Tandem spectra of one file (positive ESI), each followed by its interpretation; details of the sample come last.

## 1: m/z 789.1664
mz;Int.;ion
89.0388;1;
92.0296;1;
117.0337;2;
135.0441;8;C8H7O2+
145.0285;11;C9H5O2+
163.0390;100;C9H7O3+
189.0180;1;
193.0494;2;
221.0449;2;
415.0631;2;
429.0821;6;C21H17O10+
447.0927;2;
Annotation: Ion C39H33O18+, likely [M+H]+ of C39H32O18; structure open. (p = 0.71).

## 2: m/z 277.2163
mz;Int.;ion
67.0550;31;C5H7+
81.0703;22;C6H9+
93.0703;28;C7H9+
95.0861;22;C7H11+
121.1011;71;C9H13+
135.1168;67;C10H15+
137.0598;18;C8H9O2+
213.9233;29;
277.2165;100;precursor
Annotation: Ion formula C18H29O2+; adduct and structure open. This scan alone may not settle the call. (p = 0.98).

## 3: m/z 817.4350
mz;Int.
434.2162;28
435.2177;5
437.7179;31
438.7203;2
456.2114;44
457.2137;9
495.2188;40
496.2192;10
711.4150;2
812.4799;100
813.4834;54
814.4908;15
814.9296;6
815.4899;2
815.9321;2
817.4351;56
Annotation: Ion formula C42H66NaO14+; adduct and structure open. This scan alone may not settle the call. Much of the strong signal is not assigned to this ion.

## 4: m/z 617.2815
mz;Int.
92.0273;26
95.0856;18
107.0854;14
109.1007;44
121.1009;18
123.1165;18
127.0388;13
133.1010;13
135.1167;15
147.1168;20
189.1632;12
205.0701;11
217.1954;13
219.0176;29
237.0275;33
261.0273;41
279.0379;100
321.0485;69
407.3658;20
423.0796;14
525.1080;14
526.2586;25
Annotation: Small ions: 147.1168 C11H15+, 135.1167 C10H15+, 133.1010 C10H13+, 127.0388 C6H7O3+, 123.1165 C9H15+, 121.1009 C9H13+, 109.1007 C8H13+, 107.0854 C8H11+, 95.0856 C7H11+.

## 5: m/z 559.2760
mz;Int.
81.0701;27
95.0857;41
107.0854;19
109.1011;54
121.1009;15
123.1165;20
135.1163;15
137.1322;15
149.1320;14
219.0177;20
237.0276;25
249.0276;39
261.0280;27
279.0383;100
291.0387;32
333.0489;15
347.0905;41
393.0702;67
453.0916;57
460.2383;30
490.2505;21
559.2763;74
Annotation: Small ions: 149.1320 C11H17+, 137.1322 C10H17+, 135.1163 C10H15+, 123.1165 C9H15+, 121.1009 C9H13+, 109.1011 C8H13+, 107.0854 C8H11+, 95.0857 C7H11+, 81.0701 C6H9+.

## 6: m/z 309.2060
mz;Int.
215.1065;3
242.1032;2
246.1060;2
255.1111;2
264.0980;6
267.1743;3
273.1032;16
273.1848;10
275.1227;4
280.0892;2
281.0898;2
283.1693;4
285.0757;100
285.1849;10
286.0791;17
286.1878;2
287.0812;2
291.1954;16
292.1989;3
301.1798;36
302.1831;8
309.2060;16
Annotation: Ion formula C18H29O4+; adduct and structure open. This scan alone may not settle the call. Much of the strong signal is not assigned to this ion.

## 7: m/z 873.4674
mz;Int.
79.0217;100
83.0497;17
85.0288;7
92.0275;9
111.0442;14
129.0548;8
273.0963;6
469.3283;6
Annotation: Small ions: 129.0548 C6H9O3+, 111.0442 C6H7O2+, 85.0288 C4H5O2+, 83.0497 C5H7O+.

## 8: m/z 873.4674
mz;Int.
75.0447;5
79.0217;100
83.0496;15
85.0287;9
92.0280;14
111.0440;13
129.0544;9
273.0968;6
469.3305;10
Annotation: Small ions: 129.0544 C6H9O3+, 111.0440 C6H7O2+, 85.0287 C4H5O2+, 83.0496 C5H7O+.

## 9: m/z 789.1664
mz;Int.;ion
89.0389;2;
92.0294;1;
117.0334;2;
135.0441;7;C8H7O2+
145.0284;10;C9H5O2+
163.0390;100;C9H7O3+
193.0502;2;
221.0444;2;
415.0649;2;
429.0816;6;C21H17O10+
447.0911;3;
Annotation: Ion C39H33O18+, likely [M+H]+ of C39H32O18; structure open. (p = 0.71).

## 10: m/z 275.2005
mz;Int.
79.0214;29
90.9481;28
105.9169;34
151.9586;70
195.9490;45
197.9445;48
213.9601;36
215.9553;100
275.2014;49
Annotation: Ion formula C18H27O2+; adduct and structure open. This scan alone may not settle the call. Much of the strong signal is not assigned to this ion.

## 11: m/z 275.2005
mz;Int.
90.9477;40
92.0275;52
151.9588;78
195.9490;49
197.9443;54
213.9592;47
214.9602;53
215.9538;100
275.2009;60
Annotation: Ion formula C18H27O2+; adduct and structure open. This scan alone may not settle the call. Much of the strong signal is not assigned to this ion.

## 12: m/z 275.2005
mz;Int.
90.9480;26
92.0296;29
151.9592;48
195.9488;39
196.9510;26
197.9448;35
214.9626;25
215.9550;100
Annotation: Ion formula C18H27O2+; adduct and structure open. This scan alone may not settle the call. Much of the strong signal is not assigned to this ion.

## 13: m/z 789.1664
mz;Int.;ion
117.0333;2;
135.0441;9;C8H7O2+
145.0286;8;C9H5O2+
163.0390;100;C9H7O3+
193.0498;2;
221.0450;2;
415.0666;2;
429.0817;4;
447.0911;3;
Annotation: Ion C39H33O18+, likely [M+H]+ of C39H32O18; structure open. (p = 0.71).

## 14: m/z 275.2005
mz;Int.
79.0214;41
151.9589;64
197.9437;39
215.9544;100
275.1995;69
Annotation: Tentative composition C18H27O2+. Much of the strong signal is not assigned to this ion.

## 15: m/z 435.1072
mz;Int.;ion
135.0441;19;C8H7O2+
165.0552;2;C9H9O3+
358.0834;4;C22H14O5+•
374.0783;2;C22H14O6+•
390.0741;3;C22H14O7+•
403.0834;4;
435.1076;100;precursor
Annotation: Ion C24H19O8+, likely [M+H]+ of C24H18O8; structure open. (p = 0.71).

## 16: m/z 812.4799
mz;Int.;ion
75.0445;64;C3H7O2+
85.0289;40;C4H5O2+
423.3246;47;C29H43O2+
469.3295;100;
487.3407;39;C30H47O5+
Annotation: Ion formula C42H70NO14+; adduct and structure open. Likely class: Prenol lipids. (p = 1.00).

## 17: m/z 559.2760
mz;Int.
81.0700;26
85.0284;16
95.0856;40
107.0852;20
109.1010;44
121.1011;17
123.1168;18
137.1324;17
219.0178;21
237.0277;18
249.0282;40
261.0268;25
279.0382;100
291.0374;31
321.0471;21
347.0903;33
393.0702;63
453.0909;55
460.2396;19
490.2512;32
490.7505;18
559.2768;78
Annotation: Small ions: 137.1324 C10H17+, 123.1168 C9H15+, 121.1011 C9H13+, 109.1010 C8H13+, 107.0852 C8H11+, 95.0856 C7H11+, 85.0284 C4H5O2+, 81.0700 C6H9+.

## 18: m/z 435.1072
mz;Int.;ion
92.0282;8;
135.0441;18;C8H7O2+
358.0836;5;C22H14O5+•
390.0743;3;C22H14O7+•
403.0806;5;C23H15O7+
435.1078;100;precursor
Annotation: Tentative composition C24H19O8+. (p = 0.89).
Candidates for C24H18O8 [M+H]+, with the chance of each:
COc1ccccc1C(=O)Oc1ccc(C(=O)C=O)cc1OC(=O)c1ccccc1OC, p=37%
COc1ccc(C(=O)Oc2ccc(C(=O)C=O)cc2OC(=O)c2ccc(OC)cc2)cc1, p=10%
COc1cccc(C(=O)Oc2ccc(C(=O)C=O)cc2OC(=O)c2cccc(OC)c2)c1, p=5%
O=C(OCc1ccc2c(c1)OCO2)c1cccc(C(=O)OC(=O)c2ccc(CO)cc2)c1, p=4%
something else, p=44%

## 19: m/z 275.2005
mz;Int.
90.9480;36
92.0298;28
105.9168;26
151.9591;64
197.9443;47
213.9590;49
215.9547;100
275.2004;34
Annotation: Ion formula C18H27O2+; adduct and structure open. This scan alone may not settle the call. Much of the strong signal is not assigned to this ion.

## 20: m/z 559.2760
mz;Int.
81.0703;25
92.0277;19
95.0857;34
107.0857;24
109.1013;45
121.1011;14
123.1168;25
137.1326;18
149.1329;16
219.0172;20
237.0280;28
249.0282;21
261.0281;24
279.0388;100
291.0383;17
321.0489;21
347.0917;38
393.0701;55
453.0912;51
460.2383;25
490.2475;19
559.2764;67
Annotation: Small ions: 149.1329 C11H17+, 137.1326 C10H17+, 123.1168 C9H15+, 121.1011 C9H13+, 109.1013 C8H13+, 107.0857 C8H11+, 95.0857 C7H11+, 81.0703 C6H9+.

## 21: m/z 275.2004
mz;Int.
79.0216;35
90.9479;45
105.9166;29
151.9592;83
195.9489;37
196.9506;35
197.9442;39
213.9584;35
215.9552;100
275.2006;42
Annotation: Ion formula C18H27O2+; adduct and structure open. This scan alone may not settle the call. Much of the strong signal is not assigned to this ion.

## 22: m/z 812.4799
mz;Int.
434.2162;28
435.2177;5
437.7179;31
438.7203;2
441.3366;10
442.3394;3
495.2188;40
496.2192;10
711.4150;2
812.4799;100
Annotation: Ion formula C42H70NO14+; adduct and structure open. This scan alone may not settle the call.
